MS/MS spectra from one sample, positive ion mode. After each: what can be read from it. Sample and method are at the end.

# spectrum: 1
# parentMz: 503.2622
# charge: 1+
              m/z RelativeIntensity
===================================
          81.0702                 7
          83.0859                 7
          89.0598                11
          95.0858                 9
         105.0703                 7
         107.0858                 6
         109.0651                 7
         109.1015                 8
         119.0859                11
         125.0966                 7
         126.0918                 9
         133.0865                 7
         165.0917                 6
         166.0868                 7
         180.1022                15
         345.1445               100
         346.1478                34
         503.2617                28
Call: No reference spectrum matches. No confident formula. Small ions: 166.0868 C9H12NO2+, 133.0865 C6H13O3+, 126.0918 C7H12NO+, 119.0859 C9H11+, 109.1015 C8H13+, 95.0858 C7H11+, 89.0598 C4H9O2+, 81.0702 C6H9+. Retention time: 221 s.

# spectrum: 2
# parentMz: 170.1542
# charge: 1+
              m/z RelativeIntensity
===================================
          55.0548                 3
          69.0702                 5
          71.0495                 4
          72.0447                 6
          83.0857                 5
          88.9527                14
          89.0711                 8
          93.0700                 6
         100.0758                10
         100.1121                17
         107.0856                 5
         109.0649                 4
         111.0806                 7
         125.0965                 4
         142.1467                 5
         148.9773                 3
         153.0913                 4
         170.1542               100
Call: Assigned ions: 111.0806 C7H11O+, 100.1121 C6H14N+, 100.0758 C5H10NO+, 93.0700 C7H9+, 72.0447 C3H6NO+, 69.0702 C5H9+. Ion C10H20NO+, likely [M+H]+ of C10H19NO; structure open. Retention time: 224 s.

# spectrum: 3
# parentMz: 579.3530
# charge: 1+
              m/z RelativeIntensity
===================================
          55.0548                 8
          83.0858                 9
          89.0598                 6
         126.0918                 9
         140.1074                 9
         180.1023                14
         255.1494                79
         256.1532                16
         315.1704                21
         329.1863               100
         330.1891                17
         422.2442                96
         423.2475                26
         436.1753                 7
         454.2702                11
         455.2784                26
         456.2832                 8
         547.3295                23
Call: Ion C33H47N4O5+, likely [M+H]+ of C33H46N4O5; structure open. Retention time: 225 s.

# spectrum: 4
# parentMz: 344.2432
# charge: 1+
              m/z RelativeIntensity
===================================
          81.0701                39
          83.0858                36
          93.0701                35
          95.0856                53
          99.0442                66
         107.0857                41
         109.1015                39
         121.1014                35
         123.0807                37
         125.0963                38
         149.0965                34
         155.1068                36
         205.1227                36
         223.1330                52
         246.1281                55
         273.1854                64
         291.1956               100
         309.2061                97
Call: Main product ions: 309.2061 C18H29O4+, 291.1956 C18H27O3+. Ion C18H34NO5+, likely [M+NH4]+ of C18H30O5; structure open. Retention time: 228 s.

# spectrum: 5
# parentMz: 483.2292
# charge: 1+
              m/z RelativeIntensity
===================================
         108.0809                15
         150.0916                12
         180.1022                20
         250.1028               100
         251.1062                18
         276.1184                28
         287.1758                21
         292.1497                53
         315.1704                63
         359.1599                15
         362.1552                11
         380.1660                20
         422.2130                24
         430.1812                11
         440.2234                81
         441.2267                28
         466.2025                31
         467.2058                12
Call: Fragments: 466.2025 C27H29FNO5+, 440.2234 C26H31FNO4+, 315.1704 C18H23N2O3+, 292.1497 C20H19FN+, 276.1184 C19H15FN+, 250.1028 C17H13FN+. [M+H]+ of C27H31FN2O5; best candidate, uncertain: CC(C)c1c(C(N)=O)c(-c2ccccc2)c(-c2ccc(F)cc2)n1CCC(O)CC(O)CC(=O)O. Likely class: Pyrroles. Retention time: 229 s.
Structure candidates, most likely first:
  CC(C)c1c(C(N)=O)c(-c2ccccc2)c(-c2ccc(F)cc2)n1CCC(O)CC(O)CC(=O)O as [M+H]+ 69%
  CC(C)n1c(CCC(O)CC(O)CC(=O)O)c(-c2ccc(F)cc2)c(-c2ccccc2)c1C(N)=O as [M+H]+ 4%
  CC(C)c1c(C(=O)O)c(-c2ccccc2)c(-c2ccc(F)cc2)n1CCC1CC(O)CC(=O)O1 as [M+NH4]+ 4%
  none of these 23%

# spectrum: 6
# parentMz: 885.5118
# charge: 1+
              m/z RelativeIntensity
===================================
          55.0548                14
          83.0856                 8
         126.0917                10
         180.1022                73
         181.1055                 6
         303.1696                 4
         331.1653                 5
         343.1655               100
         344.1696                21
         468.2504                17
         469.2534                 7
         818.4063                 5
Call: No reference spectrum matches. No confident formula. Small ions: 126.0917 C7H12NO+, 83.0856 C6H11+, 55.0548 C4H7+. Retention time: 231 s.

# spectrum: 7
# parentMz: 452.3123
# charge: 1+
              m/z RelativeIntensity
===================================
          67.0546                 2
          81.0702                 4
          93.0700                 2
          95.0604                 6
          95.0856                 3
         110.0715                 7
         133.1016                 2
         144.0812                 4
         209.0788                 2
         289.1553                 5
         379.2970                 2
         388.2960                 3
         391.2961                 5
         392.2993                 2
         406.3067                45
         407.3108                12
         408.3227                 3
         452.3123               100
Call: Ion C24H42N3O5+, likely [M+H]+ of C24H41N3O5; structure open. Retention time: 233 s.
Structure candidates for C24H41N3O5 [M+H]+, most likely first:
  O=C(O)CCCCCCCCCCCCCCCCC(=O)NC(Cc1cnc[nH]1)C(=O)O (in silico) 17%
  none of these 83%

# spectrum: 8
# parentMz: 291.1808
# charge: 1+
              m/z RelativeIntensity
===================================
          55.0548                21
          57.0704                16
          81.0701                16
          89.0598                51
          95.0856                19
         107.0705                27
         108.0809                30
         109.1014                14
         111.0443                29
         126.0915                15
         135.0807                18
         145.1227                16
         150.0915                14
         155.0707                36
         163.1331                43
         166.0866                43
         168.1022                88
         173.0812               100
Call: Tentative composition C14H27O6+. Another ion of the same compound would help confirm this. Retention time: 236 s.

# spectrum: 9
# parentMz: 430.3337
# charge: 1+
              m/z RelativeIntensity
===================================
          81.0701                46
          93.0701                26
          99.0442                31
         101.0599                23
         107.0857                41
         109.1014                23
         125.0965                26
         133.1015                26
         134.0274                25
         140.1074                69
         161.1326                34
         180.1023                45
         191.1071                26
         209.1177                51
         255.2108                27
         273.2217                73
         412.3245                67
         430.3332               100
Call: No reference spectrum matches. Formula candidates: C24H48NO3S+ (84% of fragment height). Top candidate: [M+H]+ of C24H47NO3S. Losses from the precursor: H2O to 412.3245. Small ions: 161.1326 C12H17+, 140.1074 C8H14NO+, 133.1015 C10H13+, 125.0965 C8H13O+, 107.0857 C8H11+, 99.0442 C5H7O2+, 93.0701 C7H9+, 81.0701 C6H9+. Retention time: 238 s.

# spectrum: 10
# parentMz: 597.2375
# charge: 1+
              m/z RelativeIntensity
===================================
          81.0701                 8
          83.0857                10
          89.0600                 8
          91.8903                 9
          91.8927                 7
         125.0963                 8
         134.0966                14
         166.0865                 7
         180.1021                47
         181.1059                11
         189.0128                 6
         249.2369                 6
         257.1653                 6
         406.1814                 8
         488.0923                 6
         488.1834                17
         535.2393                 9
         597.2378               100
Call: Likely para-Hydroxyatorvastatin, CC(C)c1c(C(=O)Nc2ccc(O)cc2)c(-c2ccccc2)c(-c2ccc(F)cc2)n1CCC(O)CC(O)CC(=O)O (C33H35FN2O6, [M+Na]+). Likely class: Pyrroles. Another ion of the same compound would help confirm this. Retention time: 250 s.

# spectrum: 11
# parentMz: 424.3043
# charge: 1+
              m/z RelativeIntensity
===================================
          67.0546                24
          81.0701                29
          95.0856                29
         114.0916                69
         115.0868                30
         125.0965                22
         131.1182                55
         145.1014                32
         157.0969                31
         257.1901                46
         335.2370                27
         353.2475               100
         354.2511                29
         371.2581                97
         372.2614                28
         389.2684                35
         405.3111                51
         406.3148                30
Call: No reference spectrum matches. No confident formula. Losses from the precursor: H2O + NH3 to 389.2684. Small ions: 145.1014 C11H13+, 131.1182 C6H15N2O+, 125.0965 C8H13O+, 115.0868 C5H11N2O+, 114.0916 C6H12NO+, 95.0856 C7H11+, 81.0701 C6H9+, 67.0546 C5H7+. Retention time: 252 s.

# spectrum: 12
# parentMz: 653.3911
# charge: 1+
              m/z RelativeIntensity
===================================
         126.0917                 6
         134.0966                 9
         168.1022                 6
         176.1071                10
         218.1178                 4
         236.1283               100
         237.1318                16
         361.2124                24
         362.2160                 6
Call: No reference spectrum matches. Formula candidates: C36H53N4O7+ (95% of fragment height). Small ions: 134.0966 C9H12N+, 126.0917 C7H12NO+. Retention time: 255 s.

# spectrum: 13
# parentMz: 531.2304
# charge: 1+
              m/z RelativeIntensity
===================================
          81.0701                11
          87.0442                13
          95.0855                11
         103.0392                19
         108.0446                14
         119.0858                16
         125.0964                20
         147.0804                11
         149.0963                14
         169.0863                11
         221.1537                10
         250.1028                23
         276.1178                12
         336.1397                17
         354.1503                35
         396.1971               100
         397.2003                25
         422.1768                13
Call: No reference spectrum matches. No confident formula. Small ions: 149.0963 C10H13O+, 125.0964 C8H13O+, 119.0858 C9H11+, 108.0446 C6H6NO+, 103.0392 C4H7O3+, 95.0855 C7H11+, 87.0442 C4H7O2+, 81.0701 C6H9+. Retention time: 260 s.

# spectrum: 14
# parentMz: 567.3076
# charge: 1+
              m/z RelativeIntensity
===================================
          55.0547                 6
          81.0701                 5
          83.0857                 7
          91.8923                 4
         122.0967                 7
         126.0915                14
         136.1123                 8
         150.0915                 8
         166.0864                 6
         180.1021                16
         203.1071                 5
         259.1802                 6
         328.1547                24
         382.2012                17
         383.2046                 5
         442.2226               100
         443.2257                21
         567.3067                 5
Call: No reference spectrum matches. Formula candidates: C32H43N2O7+ (86% of fragment height). Small ions: 150.0915 C9H12NO+, 136.1123 C9H14N+, 126.0915 C7H12NO+, 122.0967 C8H12N+, 83.0857 C6H11+, 55.0547 C4H7+. Retention time: 263 s.

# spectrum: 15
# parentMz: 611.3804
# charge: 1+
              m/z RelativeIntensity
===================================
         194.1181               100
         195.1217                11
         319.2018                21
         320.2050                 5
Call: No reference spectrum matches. Formula candidates: C34H51N4O6+ (74% of fragment height). Retention time: 264 s.

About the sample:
Organism or sample type: Homo sapiens
Mass spectrometer: Q Exactive
Study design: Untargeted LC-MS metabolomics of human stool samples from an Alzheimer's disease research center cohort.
Material: stool
Study: U19 Stanford ADRC Samples
MassIVE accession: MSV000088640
